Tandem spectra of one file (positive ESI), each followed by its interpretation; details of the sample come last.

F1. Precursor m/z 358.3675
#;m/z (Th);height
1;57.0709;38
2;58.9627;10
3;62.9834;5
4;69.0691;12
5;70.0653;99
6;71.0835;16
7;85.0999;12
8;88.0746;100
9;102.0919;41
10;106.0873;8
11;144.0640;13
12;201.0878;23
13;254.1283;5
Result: Ion formula C22H48NO2+; adduct and structure open. A better scan would help confirm this. Estimated probability 0.96. It comes off at 408 s.
Chance of each structure: Stearyldiethanolamine, CCCCCCCCCCCCCCCCCCN(CCO)CCO as [M+H]+ (0.15) | behenic-acid, CCCCCCCCCCCCCCCCCCCCCC(=O)O as [M+NH4]+ (0.09) | Butyl stearate, CCCCCCCCCCCCCCCCCC(=O)OCCCC as [M+NH4]+ (0.03) | not listed (0.73)

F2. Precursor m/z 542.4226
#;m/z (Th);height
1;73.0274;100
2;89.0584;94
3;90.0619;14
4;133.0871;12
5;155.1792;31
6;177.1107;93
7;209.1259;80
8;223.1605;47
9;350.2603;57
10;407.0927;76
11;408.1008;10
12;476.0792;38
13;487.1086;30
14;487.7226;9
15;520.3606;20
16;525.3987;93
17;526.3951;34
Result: Low-mass fragments fit 155.1792 C11H23+, 73.0274 C3H5O2+. It comes off at 394 s.

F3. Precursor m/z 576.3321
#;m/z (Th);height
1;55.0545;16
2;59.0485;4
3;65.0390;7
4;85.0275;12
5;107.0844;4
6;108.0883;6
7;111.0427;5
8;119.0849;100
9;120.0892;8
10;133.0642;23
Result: Low-mass fragments fit 119.0849 C9H11+, 85.0275 C4H5O2+, 65.0390 C5H5+, 55.0545 C4H7+. It comes off at 540 s.

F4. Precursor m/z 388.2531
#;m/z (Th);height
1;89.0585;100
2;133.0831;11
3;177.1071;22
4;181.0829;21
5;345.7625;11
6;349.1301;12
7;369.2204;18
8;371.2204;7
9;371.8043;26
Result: Ion formula probably C16H38NO9+. Some main peaks are unassigned, so the spectrum may be mixed. It comes off at 393 s.

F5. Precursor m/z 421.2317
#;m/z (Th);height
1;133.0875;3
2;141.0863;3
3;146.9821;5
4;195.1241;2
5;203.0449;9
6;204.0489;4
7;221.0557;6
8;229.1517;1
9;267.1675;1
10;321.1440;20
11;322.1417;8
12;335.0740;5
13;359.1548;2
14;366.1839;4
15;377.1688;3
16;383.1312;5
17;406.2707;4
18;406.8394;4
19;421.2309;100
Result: Tentatively Tri(butoxyethyl)phosphate, CCCCOCCOP(=O)(OCCOCCCC)OCCOCCCC (C18H39O7P, [M+Na]+). It comes off at 400 s.

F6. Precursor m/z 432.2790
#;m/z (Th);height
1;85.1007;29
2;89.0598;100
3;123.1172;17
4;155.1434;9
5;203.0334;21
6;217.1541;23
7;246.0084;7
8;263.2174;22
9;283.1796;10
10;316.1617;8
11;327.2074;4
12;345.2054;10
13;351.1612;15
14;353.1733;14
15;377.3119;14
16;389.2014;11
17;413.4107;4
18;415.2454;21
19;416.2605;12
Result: Ion formula probably C18H42NO10+. A better scan would help confirm this. It comes off at 466 s.

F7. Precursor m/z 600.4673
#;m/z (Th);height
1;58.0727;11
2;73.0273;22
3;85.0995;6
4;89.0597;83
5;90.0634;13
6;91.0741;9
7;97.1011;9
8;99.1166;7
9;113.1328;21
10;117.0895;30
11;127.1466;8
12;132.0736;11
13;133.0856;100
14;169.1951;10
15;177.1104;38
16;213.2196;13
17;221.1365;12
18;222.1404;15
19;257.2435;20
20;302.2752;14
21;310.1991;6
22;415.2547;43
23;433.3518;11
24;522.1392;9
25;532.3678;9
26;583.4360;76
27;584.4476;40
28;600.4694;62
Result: Tentatively Polidocanol, CCCCCCCCCCCCOCCOCCOCCOCCOCCOCCOCCOCCOCCO or a related isomer (C30H62O10, [M+NH4]+). Estimated probability 0.62. It comes off at 447 s.
Chance of each structure for C30H62O10 [M+NH4]+: Polidocanol, CCCCCCCCCCCCOCCOCCOCCOCCOCCOCCOCCOCCOCCO (0.62) | CCCCCCCCCCCCC(O)COCCOCCOCCOCCOCCOCCOCCOCCO (0.03) | not listed (0.35)

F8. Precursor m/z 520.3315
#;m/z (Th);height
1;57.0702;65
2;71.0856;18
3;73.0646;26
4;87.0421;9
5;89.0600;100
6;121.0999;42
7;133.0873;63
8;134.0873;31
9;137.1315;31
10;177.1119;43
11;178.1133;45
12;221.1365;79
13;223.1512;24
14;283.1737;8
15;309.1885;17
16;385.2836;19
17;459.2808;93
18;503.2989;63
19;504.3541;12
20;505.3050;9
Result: [M+NH4]+ of C22H46O12, probably undecaethylene glycol, OCCOCCOCCOCCOCCOCCOCCOCCOCCOCCOCCO. Estimated probability 0.87. It comes off at 429 s.
Chance of each structure for C22H46O12 [M+NH4]+: undecaethylene glycol, OCCOCCOCCOCCOCCOCCOCCOCCOCCOCCOCCO (0.87) | CCOC(O)COCCOCCOCCOCCOCCOCCOCCOCCOCCO (0.07) | not listed (0.06)

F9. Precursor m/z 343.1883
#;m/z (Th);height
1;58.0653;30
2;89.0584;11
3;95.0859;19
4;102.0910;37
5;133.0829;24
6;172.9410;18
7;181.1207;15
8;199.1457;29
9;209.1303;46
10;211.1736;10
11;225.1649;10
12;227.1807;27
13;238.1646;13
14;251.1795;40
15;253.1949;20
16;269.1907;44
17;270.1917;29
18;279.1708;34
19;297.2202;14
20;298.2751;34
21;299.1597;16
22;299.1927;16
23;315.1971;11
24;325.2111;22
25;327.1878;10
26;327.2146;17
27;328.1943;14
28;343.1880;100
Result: Precursor loses CH2O2 + H2O to 279.1708. Low-mass fragments fit 95.0859 C7H11+, 58.0653 C3H8N+. It comes off at 427 s.

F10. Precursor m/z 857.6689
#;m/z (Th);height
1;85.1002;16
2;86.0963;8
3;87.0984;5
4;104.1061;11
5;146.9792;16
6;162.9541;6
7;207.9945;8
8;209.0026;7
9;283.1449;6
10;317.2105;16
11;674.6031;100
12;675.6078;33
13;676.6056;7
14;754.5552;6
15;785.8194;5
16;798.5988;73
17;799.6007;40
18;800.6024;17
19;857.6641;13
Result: Precursor loses C3H9N to 798.5988. Ion formula C46H95N2NaO8P+; adduct and structure open. Estimated probability 0.94. It comes off at 529 s.

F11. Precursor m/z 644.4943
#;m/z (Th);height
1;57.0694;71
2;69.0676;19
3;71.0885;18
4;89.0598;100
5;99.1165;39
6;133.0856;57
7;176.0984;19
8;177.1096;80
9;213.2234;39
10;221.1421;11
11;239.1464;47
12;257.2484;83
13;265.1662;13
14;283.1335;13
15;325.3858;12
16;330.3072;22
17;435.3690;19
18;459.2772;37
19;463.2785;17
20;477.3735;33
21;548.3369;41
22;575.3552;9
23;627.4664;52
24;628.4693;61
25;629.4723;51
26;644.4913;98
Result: Precursor loses NH3 to 627.4664. Tentatively CCCCCCCCCCCCOCCOCCOCCOCCOCCOCCOCCOCCOCCOCCO or a related isomer (C32H66O11, [M+NH4]+). Estimated probability 0.69. It comes off at 454 s.
Chance of each structure for C32H66O11 [M+NH4]+: CCCCCCCCCCCCOCCOCCOCCOCCOCCOCCOCCOCCOCCOCCO (0.69) | CCCCCCOCCOCCOCCOCCOCCOCCOCCOCCOCCOCCOCCCCCC (0.04) | CCCCCCCOCCOCCOCCOCCOCCOCCOCCOCCOCCOCCOCCCCC (0.03) | not listed (0.24)

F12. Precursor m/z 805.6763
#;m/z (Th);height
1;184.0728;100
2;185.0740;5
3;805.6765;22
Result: Ion formula probably C45H94N2O7P+. Estimated probability 0.75. It comes off at 499 s.

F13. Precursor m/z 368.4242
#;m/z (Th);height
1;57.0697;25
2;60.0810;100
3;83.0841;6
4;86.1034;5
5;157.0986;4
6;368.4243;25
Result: [M]+ of C25H54N; probably docosyl(trimethyl)azanium, CCCCCCCCCCCCCCCCCCCCCC[N+](C)(C)C or a near isomer. Estimated probability 0.75. It comes off at 529 s.
Chance of each structure for C25H54N [M]+: docosyl(trimethyl)azanium, CCCCCCCCCCCCCCCCCCCCCC[N+](C)(C)C (0.75) | not listed (0.25)

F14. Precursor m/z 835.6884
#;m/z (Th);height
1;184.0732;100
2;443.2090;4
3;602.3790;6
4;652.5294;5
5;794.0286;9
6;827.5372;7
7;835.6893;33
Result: Ion formula probably C46H96N2O8P+. Estimated probability 0.90. It comes off at 435 s.

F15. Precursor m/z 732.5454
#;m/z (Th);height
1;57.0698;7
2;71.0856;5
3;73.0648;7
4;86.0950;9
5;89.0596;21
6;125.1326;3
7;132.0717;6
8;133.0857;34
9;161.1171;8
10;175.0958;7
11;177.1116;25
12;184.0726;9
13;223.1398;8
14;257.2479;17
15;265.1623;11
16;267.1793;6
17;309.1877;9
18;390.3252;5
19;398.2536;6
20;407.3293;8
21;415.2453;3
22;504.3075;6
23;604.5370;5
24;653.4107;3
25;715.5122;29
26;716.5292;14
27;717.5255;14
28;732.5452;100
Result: Ion formula probably C36H78NO13+. Estimated probability 0.81. It comes off at 452 s.

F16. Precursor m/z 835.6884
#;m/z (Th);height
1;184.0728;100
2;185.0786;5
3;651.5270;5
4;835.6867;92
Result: Ion formula probably C46H96N2O8P+. A better scan would help confirm this. Estimated probability 0.74. It comes off at 459 s.

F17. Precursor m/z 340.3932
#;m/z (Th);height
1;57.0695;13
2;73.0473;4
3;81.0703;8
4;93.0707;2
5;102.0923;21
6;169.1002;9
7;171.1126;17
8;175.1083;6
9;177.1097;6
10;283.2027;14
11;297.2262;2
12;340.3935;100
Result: Ion formula C23H50N+; adduct and structure open. A better scan would help confirm this. It comes off at 499 s.

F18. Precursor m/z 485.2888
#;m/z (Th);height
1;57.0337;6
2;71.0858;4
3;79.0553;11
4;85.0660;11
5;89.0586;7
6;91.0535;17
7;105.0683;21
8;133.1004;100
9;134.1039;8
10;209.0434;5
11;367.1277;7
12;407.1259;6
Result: Tentatively CCCc1ccc(C2OC(C(O)CO)C3OC(c4ccc(CCC)cc4)OC(CCC)C3O2)cc1 (C29H40O6, [M+H]+). A better scan would help confirm this. Estimated probability 0.69. It comes off at 488 s.
Chance of each structure for C29H40O6 [M+H]+: CCCc1ccc(C2OC(C(O)CO)C3OC(c4ccc(CCC)cc4)OC(CCC)C3O2)cc1 (0.69) | not listed (0.31)

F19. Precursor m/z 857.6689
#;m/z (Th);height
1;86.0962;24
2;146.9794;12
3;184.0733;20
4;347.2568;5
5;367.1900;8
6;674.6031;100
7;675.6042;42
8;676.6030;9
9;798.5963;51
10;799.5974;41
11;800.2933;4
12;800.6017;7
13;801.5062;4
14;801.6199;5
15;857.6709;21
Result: Precursor loses C3H9N to 798.5963. Ion formula C46H95N2NaO8P+; adduct and structure open. Estimated probability 0.94. It comes off at 560 s.

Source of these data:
MS platform: 6545 Q-TOF LC/MS
Method: methanol blank
Run type: blank
Dataset: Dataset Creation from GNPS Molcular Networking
